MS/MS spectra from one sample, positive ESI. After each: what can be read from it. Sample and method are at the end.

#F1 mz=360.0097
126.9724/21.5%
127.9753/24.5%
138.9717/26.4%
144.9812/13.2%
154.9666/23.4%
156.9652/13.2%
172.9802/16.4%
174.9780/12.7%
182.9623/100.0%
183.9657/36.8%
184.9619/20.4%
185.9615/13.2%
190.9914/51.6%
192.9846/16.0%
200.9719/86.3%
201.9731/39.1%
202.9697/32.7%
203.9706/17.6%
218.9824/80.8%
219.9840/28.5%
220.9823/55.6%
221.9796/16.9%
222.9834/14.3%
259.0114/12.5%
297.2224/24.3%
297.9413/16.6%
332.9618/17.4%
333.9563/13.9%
Reads as inorganic or metal-containing ion. Confidence 0.80. Elutes at 13 s.

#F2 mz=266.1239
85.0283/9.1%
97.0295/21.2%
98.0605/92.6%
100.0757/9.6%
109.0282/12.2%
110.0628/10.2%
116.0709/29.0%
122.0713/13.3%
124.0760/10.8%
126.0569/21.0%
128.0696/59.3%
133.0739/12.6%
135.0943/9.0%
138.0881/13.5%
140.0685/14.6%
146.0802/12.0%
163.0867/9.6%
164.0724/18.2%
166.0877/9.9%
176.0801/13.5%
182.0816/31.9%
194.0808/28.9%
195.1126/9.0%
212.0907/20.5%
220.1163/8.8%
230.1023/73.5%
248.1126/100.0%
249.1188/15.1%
Likely formula C10H19NO7 ([M+H]+, ion C10H20NO7+). This scan alone may not settle the call. Confidence 0.91. Elutes at 17 s.
Ranked candidates for C10H19NO7 [M+H]+: 1-[(3-carboxypropyl)amino]-1-deoxy-fructofuranose, O=C(O)CCCNCC1(O)OC(CO)C(O)C1O: 10%; none of these: 90%
Peaks: 85.0283 = C4H5O2+ loss of C6H15NO5; 97.0295 = C5H5O2+ loss of C5H15NO5; 98.0605 = C5H8NO+ loss of C5H12O6; 100.0757 = C5H10NO+ loss of C5H10O6; 109.0282 = C6H5O2+ loss of C4H15NO5; 116.0709 = C5H10NO2+ loss of C5H10O5; 122.0713 = C8H10O+•; 124.0760 = C7H10NO+ loss of C3H10O6; 128.0696 = C6H10NO2+ loss of C4H10O5; 146.0802 = C6H12NO3+ loss of C4H8O4; 182.0816 = C9H12NO3+ loss of CH8O4; 194.0808 = C10H12NO3+ loss of H8O4; 212.0907 = C10H14NO4+ loss of 3 H2O; 220.1163 = C9H18NO5+ loss of CH2O2; 230.1023 = C10H16NO5+ loss of 2 H2O; 248.1126 = C10H18NO6+ loss of H2O

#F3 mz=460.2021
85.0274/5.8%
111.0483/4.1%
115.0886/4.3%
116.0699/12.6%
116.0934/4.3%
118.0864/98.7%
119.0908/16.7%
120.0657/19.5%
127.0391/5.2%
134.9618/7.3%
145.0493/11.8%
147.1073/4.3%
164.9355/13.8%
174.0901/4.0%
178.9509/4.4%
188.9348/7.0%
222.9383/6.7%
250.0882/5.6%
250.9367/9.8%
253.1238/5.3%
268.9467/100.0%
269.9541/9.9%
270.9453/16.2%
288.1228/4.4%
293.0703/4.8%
Best ion formula, uncertain: C17H34NO13+. Elutes at 18 s.

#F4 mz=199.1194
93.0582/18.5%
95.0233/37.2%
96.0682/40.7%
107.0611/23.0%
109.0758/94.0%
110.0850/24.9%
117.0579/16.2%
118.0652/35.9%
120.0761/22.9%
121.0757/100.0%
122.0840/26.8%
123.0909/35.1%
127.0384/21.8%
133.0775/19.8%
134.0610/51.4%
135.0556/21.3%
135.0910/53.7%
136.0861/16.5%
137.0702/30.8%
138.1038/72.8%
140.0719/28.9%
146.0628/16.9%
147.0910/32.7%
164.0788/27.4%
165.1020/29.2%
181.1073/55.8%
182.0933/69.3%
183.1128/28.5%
Likely formula C8H14N4O2 ([M+H]+, ion C8H15N4O2+). Confidence 0.82. Elutes at 20 s.
Peaks: 93.0582 = C6H7N+•; 95.0233 = C4H3N2O+ loss of C4H12N2O; 107.0611 = C6H7N2+ loss of C2H8N2O2; 109.0758 = C6H9N2+ loss of C2H6N2O2; 120.0761 = C3H10N3O2+ loss of C5H5N; 121.0757 = C7H9N2+ loss of CH6N2O2; 122.0840 = C7H10N2+•; 123.0909 = C7H11N2+ loss of CH4N2O2; 127.0384 = C4H5N3O2+•; 135.0556 = C7H7N2O+ loss of CH8N2O; 136.0861 = C7H10N3+ loss of CH5NO2; 137.0702 = C7H9N2O+ loss of CH6N2O; 181.1073 = C8H13N4O+ loss of H2O; 182.0933 = C8H12N3O2+ loss of NH3

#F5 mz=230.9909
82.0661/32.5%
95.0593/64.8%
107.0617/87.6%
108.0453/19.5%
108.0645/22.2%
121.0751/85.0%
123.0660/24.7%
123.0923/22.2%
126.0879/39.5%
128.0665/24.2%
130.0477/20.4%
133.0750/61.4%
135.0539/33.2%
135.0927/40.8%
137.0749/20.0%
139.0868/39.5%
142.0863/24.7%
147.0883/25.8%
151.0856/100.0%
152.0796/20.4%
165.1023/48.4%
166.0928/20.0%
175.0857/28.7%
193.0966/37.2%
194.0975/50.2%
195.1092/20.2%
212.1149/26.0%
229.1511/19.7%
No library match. No formula scored well. Elutes at 21 s.

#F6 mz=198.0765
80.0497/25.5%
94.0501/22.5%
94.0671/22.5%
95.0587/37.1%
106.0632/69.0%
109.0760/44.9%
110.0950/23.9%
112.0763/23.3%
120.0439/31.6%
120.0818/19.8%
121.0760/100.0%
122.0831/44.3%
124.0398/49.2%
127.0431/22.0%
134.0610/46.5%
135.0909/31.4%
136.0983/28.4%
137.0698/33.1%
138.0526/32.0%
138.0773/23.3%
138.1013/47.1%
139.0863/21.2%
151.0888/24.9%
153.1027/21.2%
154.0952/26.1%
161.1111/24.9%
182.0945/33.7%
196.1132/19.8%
Best ion formula, uncertain: C9H12NO4+. Some main peaks are unassigned, so the spectrum may be mixed. Elutes at 24 s.

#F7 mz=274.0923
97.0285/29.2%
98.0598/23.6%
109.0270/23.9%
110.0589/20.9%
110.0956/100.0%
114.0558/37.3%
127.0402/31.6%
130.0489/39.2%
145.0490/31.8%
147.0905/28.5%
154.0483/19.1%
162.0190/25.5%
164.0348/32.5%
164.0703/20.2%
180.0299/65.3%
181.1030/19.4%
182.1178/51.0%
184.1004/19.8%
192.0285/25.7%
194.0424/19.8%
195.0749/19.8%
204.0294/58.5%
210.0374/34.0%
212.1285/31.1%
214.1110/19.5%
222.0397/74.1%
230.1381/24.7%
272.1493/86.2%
Best ion formula, uncertain: C11H16NO7+. Confidence 0.60. Elutes at 28 s.
Peaks: 97.0285 = C5H5O2+ loss of C6H11NO5; 98.0598 = C5H8NO+ loss of C6H8O6; 110.0589 = C6H8NO+ loss of C5H8O6; 110.0956 = C7H12N+ loss of C4H4O7; 114.0558 = C5H8NO2+ loss of C6H8O5; 130.0489 = C5H8NO3+ loss of C6H8O4; 145.0490 = C6H9O4+ loss of C5H7NO3; 164.0348 = C8H6NO3+ loss of C3H10O4; 164.0703 = C9H10NO2+ loss of C2H6O5; 180.0299 = C8H6NO4+ loss of C3H10O3; 192.0285 = C9H6NO4+ loss of C2H10O3; 204.0294 = C10H6NO4+ loss of CH10O3; 222.0397 = C10H8NO5+ loss of CH8O2

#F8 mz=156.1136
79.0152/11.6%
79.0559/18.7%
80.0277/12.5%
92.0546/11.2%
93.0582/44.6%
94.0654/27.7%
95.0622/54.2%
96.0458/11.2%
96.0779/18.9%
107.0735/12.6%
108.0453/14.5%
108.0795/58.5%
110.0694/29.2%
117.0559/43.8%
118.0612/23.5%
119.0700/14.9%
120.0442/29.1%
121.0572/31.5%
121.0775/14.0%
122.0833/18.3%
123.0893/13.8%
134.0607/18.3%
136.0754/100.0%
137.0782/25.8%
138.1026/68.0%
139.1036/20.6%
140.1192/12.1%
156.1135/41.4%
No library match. No formula scored well. Neutral losses: H2O to 138.1026, H2O + NH3 to 121.0775. By mass alone: 94.0654 C6H8N+. Elutes at 29 s.

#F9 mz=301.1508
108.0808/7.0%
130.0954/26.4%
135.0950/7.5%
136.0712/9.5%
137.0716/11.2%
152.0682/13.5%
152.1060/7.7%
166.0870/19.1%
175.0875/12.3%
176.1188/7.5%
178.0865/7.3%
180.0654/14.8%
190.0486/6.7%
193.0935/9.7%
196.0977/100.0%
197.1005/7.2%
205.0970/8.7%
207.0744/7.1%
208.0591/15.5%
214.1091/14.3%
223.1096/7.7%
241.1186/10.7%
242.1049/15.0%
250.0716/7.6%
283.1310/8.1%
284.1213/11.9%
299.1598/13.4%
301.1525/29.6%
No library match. Tentative formulas, best first: C12H21N4O5+ (63% of fragment height). If right, neutral C12H20N4O5, [M+H]+. If C12H21N4O5+: assigned ions: 241.1186 C11H17N2O4+, 208.0591 C10H10NO4+, 205.0970 C11H13N2O2+, 196.0977 C10H14NO3+, 193.0935 C5H13N4O4+, 190.0486 C10H8NO3+, 180.0654 C9H10NO3+, 178.0865 C10H12NO2+, 176.1188 C10H14N3+, 175.0875 C10H11N2O+, 166.0870 C9H12NO2+, 152.1060 C9H14NO+, 137.0716 C7H9N2O+, 136.0712 C3H10N3O3+, 108.0808 C7H10N+. Elutes at 30 s.

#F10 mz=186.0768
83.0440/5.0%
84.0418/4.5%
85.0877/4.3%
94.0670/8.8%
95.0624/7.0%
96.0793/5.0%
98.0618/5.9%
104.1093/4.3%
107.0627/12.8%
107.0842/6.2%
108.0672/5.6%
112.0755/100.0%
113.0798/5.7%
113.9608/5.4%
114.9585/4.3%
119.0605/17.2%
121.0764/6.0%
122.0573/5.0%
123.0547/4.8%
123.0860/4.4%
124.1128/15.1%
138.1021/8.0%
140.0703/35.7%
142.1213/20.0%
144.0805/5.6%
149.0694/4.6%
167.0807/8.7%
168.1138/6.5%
Likely formula C8H11NO4 ([M+H]+, ion C8H12NO4+). Confidence 0.78. Elutes at 31 s.
Peaks: 112.0755 = C6H10NO+ loss of C2H2O3; 140.0703 = C7H10NO2+ loss of CH2O2

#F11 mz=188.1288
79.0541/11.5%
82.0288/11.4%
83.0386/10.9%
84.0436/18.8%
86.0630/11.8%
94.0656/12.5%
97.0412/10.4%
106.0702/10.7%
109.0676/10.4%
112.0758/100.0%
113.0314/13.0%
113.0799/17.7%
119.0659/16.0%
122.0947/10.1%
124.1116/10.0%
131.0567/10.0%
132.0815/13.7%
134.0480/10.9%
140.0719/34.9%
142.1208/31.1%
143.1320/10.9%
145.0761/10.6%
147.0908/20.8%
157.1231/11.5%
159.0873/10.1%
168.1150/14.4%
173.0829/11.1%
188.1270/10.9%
Likely formula C9H17NO3 ([M+H]+, ion C9H18NO3+). Elutes at 33 s.

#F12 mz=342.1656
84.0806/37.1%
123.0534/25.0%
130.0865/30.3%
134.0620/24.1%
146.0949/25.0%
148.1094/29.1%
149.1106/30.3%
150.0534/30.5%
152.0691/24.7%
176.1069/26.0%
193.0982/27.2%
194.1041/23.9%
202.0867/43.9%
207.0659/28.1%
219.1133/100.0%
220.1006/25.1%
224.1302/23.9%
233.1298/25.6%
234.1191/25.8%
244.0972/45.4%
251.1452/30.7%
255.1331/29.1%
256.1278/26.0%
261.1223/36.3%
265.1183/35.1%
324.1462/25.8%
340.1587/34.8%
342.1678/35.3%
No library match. Tentative formulas, best first: C15H24N3O6+ (81% of fragment height). By mass alone: 84.0806 C5H10N+. Elutes at 35 s.

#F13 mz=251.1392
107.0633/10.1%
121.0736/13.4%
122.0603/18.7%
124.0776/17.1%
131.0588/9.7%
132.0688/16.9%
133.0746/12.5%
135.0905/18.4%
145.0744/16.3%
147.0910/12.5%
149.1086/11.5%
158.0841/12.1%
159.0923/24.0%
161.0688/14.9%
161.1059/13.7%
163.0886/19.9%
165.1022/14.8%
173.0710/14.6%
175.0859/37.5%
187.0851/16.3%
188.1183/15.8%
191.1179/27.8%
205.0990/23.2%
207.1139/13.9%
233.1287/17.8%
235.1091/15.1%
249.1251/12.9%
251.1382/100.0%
Likely formula C13H18N2O3 ([M+H]+, ion C13H19N2O3+). Confidence 0.83. Elutes at 35 s.
Ranked candidates for C13H18N2O3 [M+H]+: O=C1CCc2cc(NC(CO)CCO)ccc2N1: 6%; Cladosin C (major tautomer), CC(C)=C1NC(=O)C(C(=N)C=CCC(C)O)=C1O: 4%; none of these: 90%
Peaks: 122.0603 = C7H8NO+ loss of C6H11NO2; 132.0688 = C8H8N2+•; 135.0905 = C8H11N2+ loss of C5H8O3; 147.0910 = C9H11N2+ loss of C4H8O3; 158.0841 = C10H10N2+•; 159.0923 = C10H11N2+ loss of C3H8O3; 165.1022 = C9H13N2O+ loss of C4H6O2; 173.0710 = C10H9N2O+ loss of C3H10O2; 175.0859 = C10H11N2O+ loss of C3H8O2; 187.0851 = C11H11N2O+ loss of C2H8O2; 191.1179 = C11H15N2O+ loss of C2H4O2; 207.1139 = C11H15N2O2+ loss of C2H4O; 233.1287 = C13H17N2O2+ loss of H2O; 235.1091 = C12H15N2O3+ loss of CH4; 251.1382 = C13H19N2O3+ (precursor)

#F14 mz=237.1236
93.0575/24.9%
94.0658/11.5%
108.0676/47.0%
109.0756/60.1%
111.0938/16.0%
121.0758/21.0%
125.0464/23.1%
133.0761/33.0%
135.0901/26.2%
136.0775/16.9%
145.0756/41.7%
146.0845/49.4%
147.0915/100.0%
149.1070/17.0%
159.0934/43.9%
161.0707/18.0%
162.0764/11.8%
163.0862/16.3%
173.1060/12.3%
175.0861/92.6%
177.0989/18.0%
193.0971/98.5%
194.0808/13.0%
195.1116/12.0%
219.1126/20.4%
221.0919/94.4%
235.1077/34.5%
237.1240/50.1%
Likely formula C12H16N2O3 ([M+H]+, ion C12H17N2O3+). Confidence 0.76. Elutes at 40 s.
Peaks: 93.0575 = C6H7N+•; 94.0658 = C6H8N+ loss of C6H9NO3; 108.0676 = C6H8N2+•; 109.0756 = C6H9N2+ loss of C6H8O3; 121.0758 = C7H9N2+ loss of C5H8O3; 125.0464 = C6H7NO2+•; 133.0761 = C8H9N2+ loss of C4H8O3; 145.0756 = C9H9N2+ loss of C3H8O3; 146.0845 = C9H10N2+•; 147.0915 = C9H11N2+ loss of C3H6O3; 149.1070 = C9H13N2+ loss of C3H4O3; 161.0707 = C9H9N2O+ loss of C3H8O2; 163.0862 = C9H11N2O+ loss of C3H6O2; 173.1060 = C11H13N2+ loss of CH2O2 + H2O; 175.0861 = C10H11N2O+ loss of C2H6O2; 193.0971 = C10H13N2O2+ loss of C2H4O; 194.0808 = C10H12NO3+ loss of C2H5N; 195.1116 = C10H15N2O2+ loss of C2H2O; 219.1126 = C12H15N2O2+ loss of H2O; 221.0919 = C11H13N2O3+ loss of CH4; 237.1240 = C12H17N2O3+ (precursor)

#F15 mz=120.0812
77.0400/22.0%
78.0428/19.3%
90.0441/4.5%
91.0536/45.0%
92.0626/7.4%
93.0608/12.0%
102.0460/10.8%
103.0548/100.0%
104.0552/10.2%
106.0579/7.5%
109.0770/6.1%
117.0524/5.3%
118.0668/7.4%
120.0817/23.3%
Best ion formula, uncertain: C8H10N+. This scan alone may not settle the call. Confidence 0.64. Elutes at 45 s.
Peaks: 91.0536 = C7H7+ loss of CH3N; 102.0460 = C8H6+•; 103.0548 = C8H7+ loss of NH3; 120.0817 = C8H10N+ (precursor)

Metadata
Species: Solanum tuberosum
Instrument: maXis Impact
Study design: Metabolites of potato tubers were profiled by C18 LC-MS/MS in positive mode. Six potato types with white, red or purple flesh were compared after six processing methods (raw, baked, fried, chipped, microwaved, steamed), with three replicates each.
Run details: material: potato tuber; strain: Atlantic; method: C18 reversed-phase, positive polarity, maXis Impact; treatment: Chips; flesh color: White
Study: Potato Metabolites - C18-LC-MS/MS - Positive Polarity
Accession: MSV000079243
